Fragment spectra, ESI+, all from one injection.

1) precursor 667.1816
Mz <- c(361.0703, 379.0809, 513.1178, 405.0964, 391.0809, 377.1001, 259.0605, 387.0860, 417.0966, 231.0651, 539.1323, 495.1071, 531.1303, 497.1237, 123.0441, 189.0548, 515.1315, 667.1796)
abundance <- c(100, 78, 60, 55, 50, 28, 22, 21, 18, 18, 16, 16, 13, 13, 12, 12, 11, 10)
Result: Likely formula C37H30O12 ([M+H]+, ion C37H31O12+). A better scan would help confirm this. Estimated probability 0.71. Retention 5.3 min.
Assigned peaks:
- 123.0441 C7H7O2+
- 189.0548 C11H9O3+
- 231.0651 C13H11O4+
- 259.0605 C14H11O5+
- 361.0703 C21H13O6+
- 379.0809 C21H15O7+
- 387.0860 C23H15O6+
- 391.0809 C22H15O7+
- 405.0964 C23H17O7+
- 417.0966 C24H17O7+
- 495.1071 C29H19O8+
- 497.1237 C29H21O8+
- 513.1178 C29H21O9+
- 531.1303 C29H23O10+
- 539.1323 C31H23O9+
- 667.1796 C37H31O12+ (precursor)

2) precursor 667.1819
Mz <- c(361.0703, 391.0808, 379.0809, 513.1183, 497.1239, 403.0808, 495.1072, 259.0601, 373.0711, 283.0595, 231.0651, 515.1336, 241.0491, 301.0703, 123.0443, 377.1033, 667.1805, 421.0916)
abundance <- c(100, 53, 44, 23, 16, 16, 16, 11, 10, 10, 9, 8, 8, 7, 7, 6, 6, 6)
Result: Formula candidates: C37H31O12+, score 0.60. The first would be C37H30O12 as [M+H]+. Under C37H31O12+: fragment formulas: 515.1336 C29H23O9+, 513.1183 C29H21O9+, 497.1239 C29H21O8+, 495.1072 C29H19O8+, 421.0916 C23H17O8+, 403.0808 C23H15O7+, 391.0808 C22H15O7+, 379.0809 C21H15O7+, 373.0711 C22H13O6+, 361.0703 C21H13O6+, 301.0703 C16H13O6+, 283.0595 C16H11O5+, 259.0601 C14H11O5+, 241.0491 C14H9O4+, 231.0651 C13H11O4+, 123.0443 C7H7O2+. Retention 5.3 min.

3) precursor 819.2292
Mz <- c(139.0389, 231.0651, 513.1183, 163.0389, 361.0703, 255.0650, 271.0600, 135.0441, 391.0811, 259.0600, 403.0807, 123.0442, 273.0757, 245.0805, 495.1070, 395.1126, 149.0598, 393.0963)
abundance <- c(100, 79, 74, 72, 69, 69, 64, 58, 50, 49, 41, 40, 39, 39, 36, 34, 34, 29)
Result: Tentatively Oc1ccc(C2Oc3c4c(c(C5c6ccc(O)cc6OC(c6ccc(O)c(O)c6)C5O)c(O)c3C(c3ccc(O)cc3O)C2O)OC(c2ccc(O)c(O)c2)C(O)C4)cc1 or a related isomer (C45H38O15, [M+H]+). Class: Flavonoids. Estimated probability 0.52. Retention 5.3 min.
Assigned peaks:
- 123.0442 C7H7O2+
- 135.0441 C8H7O2+
- 139.0389 C7H7O3+
- 149.0598 C9H9O2+
- 163.0389 C9H7O3+
- 231.0651 C13H11O4+
- 245.0805 C14H13O4+
- 255.0650 C15H11O4+
- 259.0600 C14H11O5+
- 271.0600 C15H11O5+
- 273.0757 C15H13O5+
- 361.0703 C21H13O6+
- 391.0811 C22H15O7+
- 393.0963 C22H17O7+
- 395.1126 C22H19O7+
- 403.0807 C23H15O7+
- 495.1070 C29H19O8+
- 513.1183 C29H21O9+

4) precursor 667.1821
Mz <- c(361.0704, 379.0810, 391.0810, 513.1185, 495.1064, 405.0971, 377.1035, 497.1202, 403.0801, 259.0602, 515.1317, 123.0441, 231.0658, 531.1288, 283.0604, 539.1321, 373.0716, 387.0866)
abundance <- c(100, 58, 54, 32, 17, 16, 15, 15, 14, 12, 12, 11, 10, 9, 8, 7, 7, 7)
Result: Best ion formula, uncertain: C28H36NaO17+. A better scan would help confirm this. Retention 5.3 min.

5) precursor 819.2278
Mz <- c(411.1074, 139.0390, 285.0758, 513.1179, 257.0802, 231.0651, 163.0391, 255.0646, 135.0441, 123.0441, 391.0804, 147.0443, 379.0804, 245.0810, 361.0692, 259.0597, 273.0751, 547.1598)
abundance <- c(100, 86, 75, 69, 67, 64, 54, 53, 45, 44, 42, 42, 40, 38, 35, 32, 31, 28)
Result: Tentatively Oc1ccc(C2Oc3c4c(c(C5c6ccc(O)cc6OC(c6ccc(O)c(O)c6)C5O)c(O)c3C(c3ccc(O)cc3O)C2O)OC(c2ccc(O)c(O)c2)C(O)C4)cc1 or a related isomer (C45H38O15, [M+H]+). Class: Flavonoids. Estimated probability 0.52. Retention 5.3 min.
Assigned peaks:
- 123.0441 C7H7O2+
- 135.0441 C8H7O2+
- 139.0390 C7H7O3+
- 147.0443 C9H7O2+
- 163.0391 C9H7O3+
- 231.0651 C13H11O4+
- 245.0810 C14H13O4+
- 255.0646 C15H11O4+
- 257.0802 C15H13O4+
- 259.0597 C14H11O5+
- 273.0751 C15H13O5+
- 285.0758 C16H13O5+
- 379.0804 C21H15O7+
- 391.0804 C22H15O7+
- 411.1074 C22H19O8+
- 513.1179 C29H21O9+
- 547.1598 C30H27O10+

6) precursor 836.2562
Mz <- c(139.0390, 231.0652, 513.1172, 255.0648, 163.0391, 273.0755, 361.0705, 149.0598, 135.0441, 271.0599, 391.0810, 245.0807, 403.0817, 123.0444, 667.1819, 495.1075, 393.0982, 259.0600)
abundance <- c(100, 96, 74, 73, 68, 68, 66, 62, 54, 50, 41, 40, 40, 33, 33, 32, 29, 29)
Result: Fragments with one fitting formula: 139.0390 C7H7O3+, 123.0444 C7H7O2+. Retention 5.3 min.

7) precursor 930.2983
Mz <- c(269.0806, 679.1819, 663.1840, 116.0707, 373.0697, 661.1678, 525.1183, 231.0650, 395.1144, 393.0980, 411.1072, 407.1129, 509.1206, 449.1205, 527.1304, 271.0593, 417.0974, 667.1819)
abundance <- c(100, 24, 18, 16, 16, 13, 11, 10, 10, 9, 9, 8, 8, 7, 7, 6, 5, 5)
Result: Best ion formula, uncertain: C42H53NNaO21+. This ion alone may not settle the call. Estimated probability 0.71. Retention 5.3 min.
Assigned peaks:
- 116.0707 C5H10NO2+
- 231.0650 C13H11O4+
- 269.0806 C16H13O4+
- 271.0593 C15H11O5+
- 393.0980 C22H17O7+
- 395.1144 C25H17NO4+•
- 407.1129 C23H19O7+
- 411.1072 C22H19O8+
- 417.0974 C24H17O7+
- 449.1205 C23H22NaO8+
- 509.1206 C28H22NaO8+
- 527.1304 C28H24NaO9+
- 661.1678 C21H36NNaO21+•

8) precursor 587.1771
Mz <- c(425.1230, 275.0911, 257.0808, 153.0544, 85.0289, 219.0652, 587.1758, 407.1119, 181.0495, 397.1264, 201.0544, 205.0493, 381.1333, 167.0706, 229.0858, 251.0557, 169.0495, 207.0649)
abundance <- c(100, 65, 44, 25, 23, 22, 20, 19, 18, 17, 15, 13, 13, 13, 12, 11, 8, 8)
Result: Best ion formula, uncertain: C29H31O13+. A better scan would help confirm this. Estimated probability 0.69. Retention 5.3 min.
Assigned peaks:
- 85.0289 C4H5O2+
- 153.0544 C8H9O3+
- 167.0706 C9H11O3+
- 169.0495 C8H9O4+
- 181.0495 C9H9O4+
- 201.0544 C12H9O3+
- 205.0493 C11H9O4+
- 207.0649 C11H11O4+
- 219.0652 C12H11O4+
- 229.0858 C14H13O3+
- 251.0557 C12H11O6+
- 257.0808 C15H13O4+
- 275.0911 C15H15O5+
- 381.1333 C22H21O6+
- 407.1119 C23H19O7+
- 425.1230 C23H21O8+
- 587.1758 C29H31O13+ (precursor)

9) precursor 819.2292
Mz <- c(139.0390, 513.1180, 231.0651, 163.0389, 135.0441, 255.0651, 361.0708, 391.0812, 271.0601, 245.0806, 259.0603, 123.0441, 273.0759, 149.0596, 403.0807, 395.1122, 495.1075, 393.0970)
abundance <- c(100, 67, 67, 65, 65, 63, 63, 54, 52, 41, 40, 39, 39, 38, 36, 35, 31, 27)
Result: Tentatively Oc1ccc(C2Oc3c4c(c(C5c6ccc(O)cc6OC(c6ccc(O)c(O)c6)C5O)c(O)c3C(c3ccc(O)cc3O)C2O)OC(c2ccc(O)c(O)c2)C(O)C4)cc1 or a related isomer (C45H38O15, [M+H]+). Class: Flavonoids. Estimated probability 0.52. Retention 5.3 min.
Assigned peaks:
- 123.0441 C7H7O2+
- 135.0441 C8H7O2+
- 139.0390 C7H7O3+
- 149.0596 C9H9O2+
- 163.0389 C9H7O3+
- 231.0651 C13H11O4+
- 245.0806 C14H13O4+
- 255.0651 C15H11O4+
- 259.0603 C14H11O5+
- 271.0601 C15H11O5+
- 273.0759 C15H13O5+
- 361.0708 C21H13O6+
- 391.0812 C22H15O7+
- 393.0970 C22H17O7+
- 395.1122 C22H19O7+
- 403.0807 C23H15O7+
- 495.1075 C29H19O8+
- 513.1180 C29H21O9+

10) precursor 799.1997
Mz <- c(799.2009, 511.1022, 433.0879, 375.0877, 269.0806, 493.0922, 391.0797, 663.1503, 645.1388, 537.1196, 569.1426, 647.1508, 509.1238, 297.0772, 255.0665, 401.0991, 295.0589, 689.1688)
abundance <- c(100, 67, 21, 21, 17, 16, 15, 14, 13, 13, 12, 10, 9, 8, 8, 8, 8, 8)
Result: Best ion formula, uncertain: C45H35O14+. Estimated probability 0.56. Retention 5.3 min.
Assigned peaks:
- 269.0806 C16H13O4+
- 493.0922 C29H17O8+
- 509.1238 C30H21O8+
- 511.1022 C29H19O9+
- 537.1196 C31H21O9+
- 645.1388 C37H25O11+
- 647.1508 C44H23O6+
- 663.1503 C37H27O12+
- 799.2009 C45H35O14+ (precursor)

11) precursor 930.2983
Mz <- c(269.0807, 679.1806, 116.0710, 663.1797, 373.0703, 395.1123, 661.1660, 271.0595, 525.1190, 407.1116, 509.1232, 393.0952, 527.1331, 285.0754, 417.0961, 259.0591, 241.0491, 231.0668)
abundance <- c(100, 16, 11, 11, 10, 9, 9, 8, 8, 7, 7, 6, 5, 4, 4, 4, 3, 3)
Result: Best ion formula, uncertain: C42H53NNaO21+. This ion alone may not settle the call. Estimated probability 0.51. Retention 5.3 min.
Assigned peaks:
- 116.0710 C5H10NO2+
- 269.0807 C16H13O4+
- 271.0595 C15H11O5+
- 285.0754 C16H13O5+
- 373.0703 C22H13O6+
- 393.0952 C20H18NaO7+
- 395.1123 C22H19O7+
- 407.1116 C23H19O7+
- 417.0961 C24H17O7+
- 509.1232 C30H21O8+
- 663.1797 C30H33NO16+•

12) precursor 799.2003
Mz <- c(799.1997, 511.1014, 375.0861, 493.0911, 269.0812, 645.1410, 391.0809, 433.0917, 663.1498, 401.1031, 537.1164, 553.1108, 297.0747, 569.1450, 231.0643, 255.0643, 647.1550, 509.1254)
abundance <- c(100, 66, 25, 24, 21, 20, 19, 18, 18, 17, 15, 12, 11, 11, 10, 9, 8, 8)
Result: Best ion formula, uncertain: C45H35O14+. Estimated probability 0.56. Retention 5.3 min.
Assigned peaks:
- 231.0643 C13H11O4+
- 255.0643 C15H11O4+
- 269.0812 C16H13O4+
- 375.0861 C22H15O6+
- 391.0809 C22H15O7+
- 401.1031 C24H17O6+
- 433.0917 C24H17O8+
- 493.0911 C29H17O8+
- 511.1014 C29H19O9+
- 569.1450 C32H25O10+
- 645.1410 C37H25O11+
- 647.1550 C37H27O11+
- 663.1498 C37H27O12+
- 799.1997 C45H35O14+ (precursor)

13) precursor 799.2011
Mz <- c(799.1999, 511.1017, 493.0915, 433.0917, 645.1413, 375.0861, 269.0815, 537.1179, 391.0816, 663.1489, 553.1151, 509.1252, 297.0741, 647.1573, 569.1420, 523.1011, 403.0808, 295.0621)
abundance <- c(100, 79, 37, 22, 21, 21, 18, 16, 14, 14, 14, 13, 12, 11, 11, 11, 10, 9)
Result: Best ion formula, uncertain: C45H35O14+. Estimated probability 0.56. Retention 5.3 min.
Assigned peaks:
- 269.0815 C16H13O4+
- 375.0861 C22H15O6+
- 391.0816 C22H15O7+
- 403.0808 C23H15O7+
- 433.0917 C24H17O8+
- 493.0915 C29H17O8+
- 511.1017 C29H19O9+
- 523.1011 C30H19O9+
- 537.1179 C31H21O9+
- 645.1413 C37H25O11+
- 663.1489 C37H27O12+
- 799.1999 C45H35O14+ (precursor)

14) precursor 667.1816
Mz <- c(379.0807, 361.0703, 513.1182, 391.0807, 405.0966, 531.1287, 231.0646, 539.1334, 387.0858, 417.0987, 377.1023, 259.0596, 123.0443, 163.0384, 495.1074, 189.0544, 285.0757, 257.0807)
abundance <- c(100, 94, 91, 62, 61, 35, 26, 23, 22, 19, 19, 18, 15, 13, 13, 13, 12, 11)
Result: Likely formula C37H30O12 ([M+H]+, ion C37H31O12+). A better scan would help confirm this. Estimated probability 0.72. Retention 5.3 min.
Assigned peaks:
- 123.0443 C7H7O2+
- 163.0384 C9H7O3+
- 189.0544 C11H9O3+
- 231.0646 C13H11O4+
- 257.0807 C15H13O4+
- 259.0596 C14H11O5+
- 285.0757 C16H13O5+
- 361.0703 C21H13O6+
- 377.1023 C22H17O6+
- 379.0807 C21H15O7+
- 387.0858 C23H15O6+
- 391.0807 C22H15O7+
- 405.0966 C23H17O7+
- 495.1074 C29H19O8+
- 513.1182 C29H21O9+
- 531.1287 C29H23O10+
- 539.1334 C31H23O9+

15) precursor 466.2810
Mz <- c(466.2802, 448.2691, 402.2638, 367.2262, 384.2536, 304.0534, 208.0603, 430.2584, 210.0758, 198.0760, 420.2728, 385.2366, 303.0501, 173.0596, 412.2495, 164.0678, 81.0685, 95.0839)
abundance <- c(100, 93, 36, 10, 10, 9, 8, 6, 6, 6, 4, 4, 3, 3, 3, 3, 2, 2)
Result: Likely formula C25H39NO7 ([M+H]+, ion C25H40NO7+). Estimated probability 0.76. Retention 5.3 min.
Assigned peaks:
- 198.0760 C9H12NO4+
- 208.0603 C10H10NO4+
- 210.0758 C10H12NO4+
- 367.2262 C24H31O3+
- 384.2536 C24H34NO3+
- 402.2638 C24H36NO4+
- 430.2584 C25H36NO5+
- 448.2691 C25H38NO6+
- 466.2802 C25H40NO7+ (precursor)

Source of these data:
Sample origin: Dalbergia ecastaphyllum
Acquired on: Orbitrap Fusion
Setting: botanical garden, adult live plants
Study: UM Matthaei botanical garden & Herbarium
